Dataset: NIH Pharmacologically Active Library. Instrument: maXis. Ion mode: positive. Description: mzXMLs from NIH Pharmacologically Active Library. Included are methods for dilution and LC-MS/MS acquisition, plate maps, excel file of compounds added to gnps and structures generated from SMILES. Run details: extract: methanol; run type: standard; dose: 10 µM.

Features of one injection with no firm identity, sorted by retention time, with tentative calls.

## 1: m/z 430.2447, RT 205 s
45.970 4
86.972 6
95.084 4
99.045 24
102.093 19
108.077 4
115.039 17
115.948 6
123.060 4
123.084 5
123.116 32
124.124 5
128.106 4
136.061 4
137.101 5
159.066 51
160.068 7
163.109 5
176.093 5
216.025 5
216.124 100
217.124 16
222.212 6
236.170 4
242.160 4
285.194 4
[M+H]+ of C21H35NO8, probably COC(=O)CCC(=O)OCCN1C(C)(C)CC(OC(=O)CCC(=O)OC)CC1(C)C. Estimated probability 0.75.
Chance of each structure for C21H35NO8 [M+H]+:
  COC(=O)CCC(=O)OCCN1C(C)(C)CC(OC(=O)CCC(=O)OC)CC1(C)C (75%)
  other (25%)
Peak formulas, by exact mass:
  95.084: C7H11+
  99.045: C5H7O2+
  115.039: C5H7O3+ (piece *C(=O)CCC(=O)OC)
  123.116: C9H15+
  128.106: C7H14NO+
  136.061: C4H10NO4+
  159.066: C7H11O4+ (piece *CCOC(=O)CCC(=O)OC)
  176.093: C7H14NO4+
  216.124: C10H18NO4+
  217.124: C14H17O2+

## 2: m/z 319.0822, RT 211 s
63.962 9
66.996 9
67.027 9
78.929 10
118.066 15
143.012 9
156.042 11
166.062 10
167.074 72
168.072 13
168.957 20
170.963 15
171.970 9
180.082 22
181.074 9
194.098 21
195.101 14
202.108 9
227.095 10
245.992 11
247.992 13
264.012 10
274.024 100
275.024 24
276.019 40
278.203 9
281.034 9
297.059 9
[M+H]+ of C16H19BrN2; best candidate, uncertain: Brompheniramine, CN(C)CCC(c1ccc(Br)cc1)c1ccccn1. Much of the strong signal is not assigned to this ion.

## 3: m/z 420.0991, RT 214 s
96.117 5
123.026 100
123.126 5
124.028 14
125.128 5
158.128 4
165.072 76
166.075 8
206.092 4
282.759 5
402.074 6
Composition C21H24BrFNO2+; not identified further. Much of the strong signal is not assigned to this ion.

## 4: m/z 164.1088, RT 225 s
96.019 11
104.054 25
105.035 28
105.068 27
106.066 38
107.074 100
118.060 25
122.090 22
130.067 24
[M+H]+ of C10H13NO; best candidate, uncertain: N-(2,4-Dimethylphenyl)acetamide, CC(=O)Nc1ccc(C)cc1C. Estimated probability 0.57.
Chance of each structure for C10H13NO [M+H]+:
  N-(2,4-Dimethylphenyl)acetamide, CC(=O)Nc1ccc(C)cc1C (57%)
  other (43%)
Peak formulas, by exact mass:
  105.035: C7H5O+
  106.066: C7H8N+

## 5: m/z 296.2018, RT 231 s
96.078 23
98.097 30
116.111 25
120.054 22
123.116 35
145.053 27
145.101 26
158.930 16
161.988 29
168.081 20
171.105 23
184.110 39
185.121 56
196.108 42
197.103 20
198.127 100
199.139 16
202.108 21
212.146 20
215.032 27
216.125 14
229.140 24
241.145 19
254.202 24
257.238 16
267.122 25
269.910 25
Tentative composition C20H26NO+. Estimated probability 0.69.
Chance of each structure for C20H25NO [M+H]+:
  pridinol, OC(CCN1CCCCC1)(c1ccccc1)c1ccccc1 (25%)
  other (75%)
Peak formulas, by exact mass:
  98.097: C6H12N+
  123.116: C9H15+
  145.101: C11H13+
  168.081: C12H10N+
  184.110: C13H14N+
  198.127: C14H16N+

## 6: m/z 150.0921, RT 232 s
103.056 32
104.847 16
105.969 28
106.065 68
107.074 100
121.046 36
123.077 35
Likely formula C9H11NO ([M+H]+, ion C9H12NO+). Estimated probability 0.88.
Chance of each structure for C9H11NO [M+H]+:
  N-(2,4-Dimethylphenyl)formamide, Cc1ccc(NC=O)c(C)c1 (28%)
  4-(Dimethylamino)benzaldehyde, CN(C)c1ccc(C=O)cc1 (22%)
  3-methyl-4-(oxiran-2-ylmethyl)pyridine, Cc1cnccc1CC1CO1 (4%)
  other (46%)
Peak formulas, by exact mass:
  103.056: C8H7+
  106.065: C7H8N+

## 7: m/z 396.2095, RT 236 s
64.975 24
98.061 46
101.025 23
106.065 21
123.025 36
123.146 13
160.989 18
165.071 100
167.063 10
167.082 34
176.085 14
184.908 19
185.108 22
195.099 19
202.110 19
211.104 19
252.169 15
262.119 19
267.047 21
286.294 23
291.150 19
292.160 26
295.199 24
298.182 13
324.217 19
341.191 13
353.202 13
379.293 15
[M+H]+ of C23H26FN3O2; best candidate, uncertain: Spiperone, O=C(CCCN1CCC2(CC1)C(=O)NCN2c1ccccc1)c1ccc(F)cc1. Class: Organooxygen compounds. Estimated probability 0.61.
Chance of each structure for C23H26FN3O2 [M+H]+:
  Spiperone, O=C(CCCN1CCC2(CC1)C(=O)NCN2c1ccccc1)c1ccc(F)cc1 (61%)
  other (39%)
Peak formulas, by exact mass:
  98.061: C5H8NO+
  123.025: C7H4FO+
  167.063: C8H8FN2O+
  167.082: C8H11N2O2+
  176.085: C11H11FN+
  252.169: C13H22N3O2+
  298.182: C19H24NO2+
  341.191: C22H26FO2+
  353.202: C22H26FN2O+

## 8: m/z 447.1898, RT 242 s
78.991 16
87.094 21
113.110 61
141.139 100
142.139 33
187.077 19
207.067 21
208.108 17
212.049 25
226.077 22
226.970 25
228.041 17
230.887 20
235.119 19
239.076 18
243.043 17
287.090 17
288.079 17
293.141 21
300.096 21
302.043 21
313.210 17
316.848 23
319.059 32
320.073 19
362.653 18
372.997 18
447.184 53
[M+H]+ of C22H30N4O2S2; best candidate, uncertain: Thioproperazine, CN1CCN(CCCN2c3ccccc3Sc3ccc(S(=O)(=O)N(C)C)cc32)CC1. Class: Benzothiazines. Estimated probability 0.61.
Chance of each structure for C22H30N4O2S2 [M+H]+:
  Thioproperazine, CN1CCN(CCCN2c3ccccc3Sc3ccc(S(=O)(=O)N(C)C)cc32)CC1 (61%)
  other (39%)
Peak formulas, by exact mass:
  141.139: C8H17N2+
  208.108: C10H14N3O2+
  288.079: C14H14N3O2S+
  302.043: C14H12N3OS2+
  319.059: C15H15N2O2S2+
  320.073: C16H18NO2S2+
  447.184: C22H31N4O2S2+ precursor
